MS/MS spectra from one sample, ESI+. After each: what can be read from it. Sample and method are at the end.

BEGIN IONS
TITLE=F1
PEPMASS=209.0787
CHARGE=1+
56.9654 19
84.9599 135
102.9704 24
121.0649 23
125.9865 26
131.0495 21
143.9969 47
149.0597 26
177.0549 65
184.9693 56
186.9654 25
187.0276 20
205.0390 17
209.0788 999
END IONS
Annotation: Best ion formula, uncertain: C9H14NaO4+. This ion alone may not settle the call. Retention time: 59 s.

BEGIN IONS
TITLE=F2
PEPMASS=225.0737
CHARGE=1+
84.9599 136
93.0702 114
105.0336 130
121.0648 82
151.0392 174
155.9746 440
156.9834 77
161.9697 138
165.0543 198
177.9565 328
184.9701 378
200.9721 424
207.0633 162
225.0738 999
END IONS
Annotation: Ion formula C9H14NaO5+; adduct and structure open. This ion alone may not settle the call. Retention time: 42 s.

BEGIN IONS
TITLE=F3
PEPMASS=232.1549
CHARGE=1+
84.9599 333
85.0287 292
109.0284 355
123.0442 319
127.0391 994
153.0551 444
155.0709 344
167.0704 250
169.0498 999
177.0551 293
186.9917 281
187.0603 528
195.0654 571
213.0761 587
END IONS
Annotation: Ion C11H22NO4+, likely [M+NH4]+ of C11H18O4; structure open. Much of the strong signal is not assigned to this ion. Retention time: 48 s.

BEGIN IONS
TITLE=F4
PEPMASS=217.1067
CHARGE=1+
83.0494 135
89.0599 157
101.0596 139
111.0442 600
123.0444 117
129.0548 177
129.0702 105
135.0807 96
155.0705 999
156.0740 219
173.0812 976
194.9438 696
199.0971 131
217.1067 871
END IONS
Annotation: Tentatively Lactone G (AA-DEG), O=C1CCCCC(=O)OCCOCCO1 or a related isomer (C10H16O5, [M+H]+). Estimated probability 0.58. Retention time: 56 s.
Chance of each structure for C10H16O5 [M+H]+: 0.37 Lactone G (AA-DEG), O=C1CCCCC(=O)OCCOCCO1 | 0.63 none of these
Annotated peaks: 217.1067 C10H17O5+ precursor | 199.0971 C10H15O4+ (H2O lost) | 173.0812 C8H13O4+ (C2H4O lost) | 155.0705 C8H11O3+ (C2H6O2 lost) | 135.0807 C9H11O+ (CH6O4 lost) | 129.0548 C6H9O3+ (C4H8O2 lost) | 123.0444 C7H7O2+ (C3H10O3 lost) | 111.0442 C6H7O2+ (C4H10O3 lost) | 101.0596 C5H9O2+ (C5H8O3 lost) | 89.0599 C4H9O2+ (C6H8O3 lost) | 83.0494 C5H7O+ (C5H10O4 lost)

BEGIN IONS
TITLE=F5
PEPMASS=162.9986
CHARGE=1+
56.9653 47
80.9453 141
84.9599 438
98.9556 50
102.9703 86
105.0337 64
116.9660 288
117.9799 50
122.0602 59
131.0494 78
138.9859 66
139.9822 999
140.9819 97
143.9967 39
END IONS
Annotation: Likely inorganic or metal-containing ion. A better scan would help confirm this. Estimated probability 0.77. Retention time: 36 s.

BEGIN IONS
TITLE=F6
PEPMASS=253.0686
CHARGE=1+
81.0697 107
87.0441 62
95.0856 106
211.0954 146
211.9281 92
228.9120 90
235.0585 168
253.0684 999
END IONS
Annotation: Best ion formula, uncertain: C10H14NaO6+. Estimated probability 0.65. Retention time: 44 s.
Annotated peaks: 253.0684 C10H14NaO6+ precursor | 235.0585 C10H12NaO5+ (H2O lost) | 95.0856 C7H11+ (C3H3NaO6 lost) | 87.0441 C4H7O2+ (C6H7NaO4 lost) | 81.0697 C6H9+ (C4H5NaO6 lost)

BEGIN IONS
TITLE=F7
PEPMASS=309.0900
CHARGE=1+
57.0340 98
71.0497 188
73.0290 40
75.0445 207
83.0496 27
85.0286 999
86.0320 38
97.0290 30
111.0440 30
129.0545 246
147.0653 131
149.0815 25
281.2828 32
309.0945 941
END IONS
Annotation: Low-mass fragments fit 85.0286 C4H5O2+, 75.0445 C3H7O2+, 71.0497 C4H7O+, 57.0340 C3H5O+. No confident formula. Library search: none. Retention time: 65 s.

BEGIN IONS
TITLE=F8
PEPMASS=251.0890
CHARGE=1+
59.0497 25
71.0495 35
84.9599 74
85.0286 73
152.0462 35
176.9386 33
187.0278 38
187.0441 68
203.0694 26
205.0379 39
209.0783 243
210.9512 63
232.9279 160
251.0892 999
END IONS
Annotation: Ion formula C11H16NaO5+; adduct and structure open. This ion alone may not settle the call. Retention time: 60 s.

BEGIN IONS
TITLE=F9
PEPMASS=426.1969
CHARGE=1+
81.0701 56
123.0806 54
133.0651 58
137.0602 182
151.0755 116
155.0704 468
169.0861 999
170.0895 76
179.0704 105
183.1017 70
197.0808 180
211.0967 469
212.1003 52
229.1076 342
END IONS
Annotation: Ion C17H32NO11+, likely [M+NH4]+ of C17H28O11; structure open. Estimated probability 0.90. Retention time: 66 s.
Annotated peaks: 229.1076 C11H17O5+ (C6H15NO6 lost) | 211.0967 C11H15O4+ | 197.0808 C10H13O4+ | 183.1017 C10H15O3+ | 179.0704 C10H11O3+ | 169.0861 C9H13O3+ | 155.0704 C8H11O3+ | 151.0755 C9H11O2+ | 137.0602 C8H9O2+ | 133.0651 C9H9O+ | 123.0806 C8H11O+ | 81.0701 C6H9+

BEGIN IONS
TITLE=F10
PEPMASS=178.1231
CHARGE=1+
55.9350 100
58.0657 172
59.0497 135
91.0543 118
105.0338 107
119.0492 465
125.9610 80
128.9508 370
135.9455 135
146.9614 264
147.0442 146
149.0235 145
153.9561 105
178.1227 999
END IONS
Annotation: [M]+ of C11H16NO; best candidate, uncertain: trimethyl(phenacyl)azanium, C[N+](C)(C)CC(=O)c1ccccc1. Retention time: 32 s.

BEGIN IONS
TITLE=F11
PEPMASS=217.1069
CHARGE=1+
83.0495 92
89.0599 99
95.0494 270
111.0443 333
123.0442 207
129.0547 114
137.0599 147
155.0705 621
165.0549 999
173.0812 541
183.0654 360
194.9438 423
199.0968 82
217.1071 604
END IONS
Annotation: Best ion formula, uncertain: C9H14N4NaO+. A better scan would help confirm this. Retention time: 67 s.

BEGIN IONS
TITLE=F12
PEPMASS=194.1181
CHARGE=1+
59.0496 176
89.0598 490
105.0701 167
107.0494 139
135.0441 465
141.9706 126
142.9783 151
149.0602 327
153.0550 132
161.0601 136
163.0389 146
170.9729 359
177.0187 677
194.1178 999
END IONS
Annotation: Ion C11H16NO2+, likely [M+H]+ of C11H15NO2; structure open. Estimated probability 0.90. Retention time: 53 s.
Chance of each structure for C11H15NO2 [M+H]+: 0.26 3,4-Methylenedioxy-N-methylamphetamine (MDMA), CNC(C)Cc1ccc2c(c1)OCO2 | 0.04 1,3-Benzodioxolylbutanamine, CCC(N)Cc1ccc2c(c1)OCO2 | 0.70 none of these
Annotated peaks: 194.1178 C11H16NO2+ precursor | 149.0602 C9H9O2+ (C2H7N lost) | 135.0441 C8H7O2+ (C3H9N lost) | 107.0494 C7H7O+ (C4H9NO lost) | 105.0701 C8H9+ (C3H7NO2 lost) | 59.0496 C3H7O+ (C8H9NO lost)

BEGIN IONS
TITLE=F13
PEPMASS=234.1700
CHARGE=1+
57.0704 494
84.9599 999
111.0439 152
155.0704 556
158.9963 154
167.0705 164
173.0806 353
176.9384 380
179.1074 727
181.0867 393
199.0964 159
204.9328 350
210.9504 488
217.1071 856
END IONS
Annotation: Best ion formula, uncertain: C11H24NO4+. Much of the strong signal is not assigned to this ion. Retention time: 41 s.

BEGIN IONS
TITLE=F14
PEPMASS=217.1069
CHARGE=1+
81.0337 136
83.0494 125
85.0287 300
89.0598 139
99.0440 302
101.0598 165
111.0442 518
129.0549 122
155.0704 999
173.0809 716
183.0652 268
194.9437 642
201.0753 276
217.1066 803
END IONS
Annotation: Tentatively Lactone G (AA-DEG), O=C1CCCCC(=O)OCCOCCO1 or a related isomer (C10H16O5, [M+H]+). Estimated probability 0.56. Retention time: 45 s.
Chance of each structure for C10H16O5 [M+H]+: 0.36 Lactone G (AA-DEG), O=C1CCCCC(=O)OCCOCCO1 | 0.64 none of these
Annotated peaks: 217.1066 C10H17O5+ precursor | 201.0753 C9H13O5+ (CH4 lost) | 183.0652 C9H11O4+ (CH6O lost) | 173.0809 C8H13O4+ (C2H4O lost) | 155.0704 C8H11O3+ (C2H6O2 lost) | 129.0549 C6H9O3+ (C4H8O2 lost) | 111.0442 C6H7O2+ (C4H10O3 lost) | 101.0598 C5H9O2+ (C5H8O3 lost) | 99.0440 C5H7O2+ (C5H10O3 lost) | 89.0598 C4H9O2+ (C6H8O3 lost) | 85.0287 C4H5O2+ (C6H12O3 lost) | 83.0494 C5H7O+ (C5H10O4 lost) | 81.0337 C5H5O+ (C5H12O4 lost)

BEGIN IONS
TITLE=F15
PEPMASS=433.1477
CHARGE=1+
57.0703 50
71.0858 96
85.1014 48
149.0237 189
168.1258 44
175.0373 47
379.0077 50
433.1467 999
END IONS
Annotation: Low-mass fragments fit 85.1014 C6H13+, 71.0858 C5H11+, 57.0703 C4H9+. No confident formula. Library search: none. Retention time: 51 s.

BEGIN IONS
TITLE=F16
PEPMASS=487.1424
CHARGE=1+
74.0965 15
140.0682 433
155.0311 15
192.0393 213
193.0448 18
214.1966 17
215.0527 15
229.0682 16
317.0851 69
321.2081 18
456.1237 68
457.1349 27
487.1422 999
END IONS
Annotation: Best ion formula, uncertain: C19H28NaO13+. Retention time: 45 s.

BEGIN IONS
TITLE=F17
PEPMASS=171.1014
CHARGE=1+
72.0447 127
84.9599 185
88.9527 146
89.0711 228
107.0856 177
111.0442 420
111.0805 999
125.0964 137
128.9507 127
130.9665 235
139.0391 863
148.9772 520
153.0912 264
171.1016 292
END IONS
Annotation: Ion formula C9H15O3+; adduct and structure open. A better scan would help confirm this. Retention time: 42 s.

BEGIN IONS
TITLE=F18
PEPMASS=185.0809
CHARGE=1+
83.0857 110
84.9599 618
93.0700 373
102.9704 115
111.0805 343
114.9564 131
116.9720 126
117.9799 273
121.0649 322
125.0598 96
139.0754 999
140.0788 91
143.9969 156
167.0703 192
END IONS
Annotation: Ion C9H13O4+, likely [M+H]+ of C9H12O4; structure open. Estimated probability 0.84. Retention time: 54 s.
Annotated peaks: 167.0703 C9H11O3+ (H2O lost) | 139.0754 C8H11O2+ (CH2O2 lost) | 125.0598 C7H9O2+ (C2H4O2 lost) | 121.0649 C8H9O+ (CH2O2 + H2O lost) | 111.0805 C7H11O+ (C2H2O3 lost) | 93.0700 C7H9+ (C2H4O4 lost) | 83.0857 C6H11+ (C3H2O4 lost)

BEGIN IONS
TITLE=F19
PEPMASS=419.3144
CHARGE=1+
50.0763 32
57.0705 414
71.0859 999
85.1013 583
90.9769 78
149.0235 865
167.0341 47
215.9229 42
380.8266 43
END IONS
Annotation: Ion C26H43O4+, likely [M+H]+ of C26H42O4; structure open. Likely class: Benzene and substituted derivatives. Estimated probability 0.98. Retention time: 43 s.
Chance of each structure for C26H42O4 [M+H]+: 0.30 Diisononyl phthalate, CC(C)CCCCCCOC(=O)c1ccccc1C(=O)OCCCCCCC(C)C | 0.05 Bis(3,5,5-trimethylhexyl) phthalate, CC(CCOC(=O)c1ccccc1C(=O)OCCC(C)CC(C)(C)C)CC(C)(C)C | 0.03 bis(2,4-dimethylheptyl) benzene-1,2-dicarboxylate, CCCC(C)CC(C)COC(=O)c1ccccc1C(=O)OCC(C)CC(C)CCC | 0.62 none of these
Annotated peaks: 167.0341 C8H7O4+ | 149.0235 C8H5O3+ | 85.1013 C6H13+ | 71.0859 C5H11+ | 57.0705 C4H9+

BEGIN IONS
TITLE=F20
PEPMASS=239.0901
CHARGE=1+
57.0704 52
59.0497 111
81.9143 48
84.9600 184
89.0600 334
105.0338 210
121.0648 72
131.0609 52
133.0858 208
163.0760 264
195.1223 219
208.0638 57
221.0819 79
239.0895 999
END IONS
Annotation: Low-mass fragments fit 89.0600 C4H9O2+, 59.0497 C3H7O+, 57.0704 C4H9+. Possible markers: 89.0600 (polyethylene glycol unit). No confident formula. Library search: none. Retention time: 71 s.

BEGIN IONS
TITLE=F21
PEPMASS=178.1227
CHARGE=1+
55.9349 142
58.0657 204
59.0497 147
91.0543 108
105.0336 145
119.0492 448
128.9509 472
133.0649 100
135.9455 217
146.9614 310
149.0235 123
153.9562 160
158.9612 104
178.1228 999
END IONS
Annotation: Ion formula C11H16NO+; adduct and structure open. Retention time: 53 s.

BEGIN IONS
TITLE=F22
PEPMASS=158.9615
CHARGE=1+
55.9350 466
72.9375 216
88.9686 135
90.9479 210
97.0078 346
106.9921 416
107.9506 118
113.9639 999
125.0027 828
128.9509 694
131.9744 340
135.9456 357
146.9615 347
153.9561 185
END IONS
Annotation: Likely inorganic or metal-containing ion. Estimated probability 0.80. Retention time: 65 s.

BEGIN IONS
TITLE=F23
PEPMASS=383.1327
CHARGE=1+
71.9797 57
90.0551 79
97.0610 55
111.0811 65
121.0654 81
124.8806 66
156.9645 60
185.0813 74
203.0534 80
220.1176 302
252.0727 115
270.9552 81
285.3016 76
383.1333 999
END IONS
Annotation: Low-mass fragments fit 121.0654 C8H9O+, 111.0811 C7H11O+, 90.0551 C3H8NO2+. No confident formula. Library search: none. Retention time: 39 s.

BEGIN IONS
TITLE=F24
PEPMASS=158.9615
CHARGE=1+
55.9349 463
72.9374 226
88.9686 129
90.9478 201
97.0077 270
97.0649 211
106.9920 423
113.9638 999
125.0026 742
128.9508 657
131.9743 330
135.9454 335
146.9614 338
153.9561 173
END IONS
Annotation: Likely inorganic or metal-containing ion. Estimated probability 0.80. Retention time: 43 s.

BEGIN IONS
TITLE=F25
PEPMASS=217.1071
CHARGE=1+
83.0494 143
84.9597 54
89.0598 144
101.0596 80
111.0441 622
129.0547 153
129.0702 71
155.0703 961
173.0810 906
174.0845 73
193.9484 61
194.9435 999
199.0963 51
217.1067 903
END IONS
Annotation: Ion formula C10H17O5+; adduct and structure open. A better scan would help confirm this. Estimated probability 0.97. Retention time: 3 s.
Annotated peaks: 217.1067 C10H17O5+ precursor | 199.0963 C10H15O4+ (H2O lost) | 173.0810 C8H13O4+ (C2H4O lost) | 155.0703 C8H11O3+ (C2H6O2 lost) | 129.0547 C6H9O3+ (C4H8O2 lost) | 111.0441 C6H7O2+ (C4H10O3 lost) | 101.0596 C5H9O2+ (C5H8O3 lost) | 89.0598 C4H9O2+ (C6H8O3 lost) | 83.0494 C5H7O+ (C5H10O4 lost)

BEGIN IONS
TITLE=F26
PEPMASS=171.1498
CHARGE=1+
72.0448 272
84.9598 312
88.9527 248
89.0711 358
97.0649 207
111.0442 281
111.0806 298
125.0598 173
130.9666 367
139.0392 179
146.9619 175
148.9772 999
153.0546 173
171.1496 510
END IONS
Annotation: Best ion formula, uncertain: C9H19N2O+. Much of the strong signal is not assigned to this ion. Retention time: 53 s.

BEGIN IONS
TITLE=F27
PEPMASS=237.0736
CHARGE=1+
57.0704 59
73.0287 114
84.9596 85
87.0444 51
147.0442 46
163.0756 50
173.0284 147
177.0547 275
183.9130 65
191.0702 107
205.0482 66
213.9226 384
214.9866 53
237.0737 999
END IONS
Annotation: Best ion formula, uncertain: C10H14NaO5+. This ion alone may not settle the call. Retention time: 36 s.

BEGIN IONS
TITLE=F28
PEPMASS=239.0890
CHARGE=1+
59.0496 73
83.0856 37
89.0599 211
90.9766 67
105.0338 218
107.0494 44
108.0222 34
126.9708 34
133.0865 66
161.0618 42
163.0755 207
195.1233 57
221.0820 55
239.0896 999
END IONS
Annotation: [M+Na]+ of C10H16O5, probably Lactone G (AA-DEG), O=C1CCCCC(=O)OCCOCCO1. This ion alone may not settle the call. Estimated probability 0.70. Retention time: 59 s.
Annotated peaks: 239.0896 C10H16NaO5+ precursor | 163.0755 C10H11O2+ (H5NaO3 lost) | 133.0865 C6H13O3+ (C4H3NaO2 lost) | 107.0494 C7H7O+ (C3H9NaO4 lost) | 105.0338 C7H5O+ (C3H11NaO4 lost) | 89.0599 C4H9O2+ (C6H7NaO3 lost) | 83.0856 C6H11+ (C4H5NaO5 lost) | 59.0496 C3H7O+ (C7H9NaO4 lost)

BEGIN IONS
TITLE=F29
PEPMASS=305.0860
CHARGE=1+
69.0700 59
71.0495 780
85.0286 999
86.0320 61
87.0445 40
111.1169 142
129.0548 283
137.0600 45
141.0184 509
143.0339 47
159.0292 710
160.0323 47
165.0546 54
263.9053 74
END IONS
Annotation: Ion C12H17O9+, likely [M+H]+ of C12H16O9; structure open. Estimated probability 0.83. Retention time: 37 s.
Annotated peaks: 165.0546 C9H9O3+ (C3H8O6 lost) | 159.0292 C6H7O5+ (C6H10O4 lost) | 143.0339 C6H7O4+ (C6H10O5 lost) | 141.0184 C6H5O4+ (C6H12O5 lost) | 137.0600 C8H9O2+ (C4H8O7 lost) | 129.0548 C6H9O3+ (C6H8O6 lost) | 111.1169 C8H15+ (C4H2O9 lost) | 85.0286 C4H5O2+ | 71.0495 C4H7O+ | 69.0700 C5H9+

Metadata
Instrument: Q Exactive
Preparation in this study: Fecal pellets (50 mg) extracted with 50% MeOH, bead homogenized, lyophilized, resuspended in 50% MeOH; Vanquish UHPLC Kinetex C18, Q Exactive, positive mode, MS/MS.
Material: bedding
Run type: medium control
Study: ONR RatStudy
Accession: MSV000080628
